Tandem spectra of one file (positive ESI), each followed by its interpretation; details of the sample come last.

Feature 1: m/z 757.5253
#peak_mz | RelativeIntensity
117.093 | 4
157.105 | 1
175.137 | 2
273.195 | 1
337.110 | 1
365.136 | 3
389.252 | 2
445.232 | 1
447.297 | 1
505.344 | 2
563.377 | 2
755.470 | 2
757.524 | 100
Ion formula probably C42H75N2NaO6P+. This ion alone may not settle the call. RT = 9.3 min

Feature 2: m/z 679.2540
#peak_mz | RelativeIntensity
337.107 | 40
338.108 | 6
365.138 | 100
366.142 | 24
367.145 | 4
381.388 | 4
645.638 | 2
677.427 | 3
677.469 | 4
Ranked ion formulas (unconfirmed): C40H39O10+, score 0.17; C38H40NaO10+, score 0.13. RT = 9.3 min

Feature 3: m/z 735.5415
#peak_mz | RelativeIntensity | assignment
59.053 | 6 | 
87.045 | 15 | C4H7O2+
99.081 | 36 | C6H11O+
101.097 | 8 | C6H13O+
108.087 | 98 | 
115.075 | 28 | C6H11O2+
117.092 | 100 | C6H13O2+
118.096 | 11 | 
133.088 | 6 | 
137.107 | 36 | C8H13N2+
157.122 | 30 | C9H17O2+
158.127 | 7 | 
166.128 | 20 | 
175.133 | 65 | C9H19O3+
204.153 | 8 | 
233.176 | 28 | 
234.178 | 7 | 
251.187 | 7 | 
291.217 | 8 | 
309.225 | 8 | 
367.279 | 8 | 
425.312 | 8 | C20H46N2O5P+
Ion formula probably C42H76N2O6P+. A better scan would help confirm this. RT = 9.4 min

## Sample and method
Species: Homo sapiens
Acquired on: maXis
Preparation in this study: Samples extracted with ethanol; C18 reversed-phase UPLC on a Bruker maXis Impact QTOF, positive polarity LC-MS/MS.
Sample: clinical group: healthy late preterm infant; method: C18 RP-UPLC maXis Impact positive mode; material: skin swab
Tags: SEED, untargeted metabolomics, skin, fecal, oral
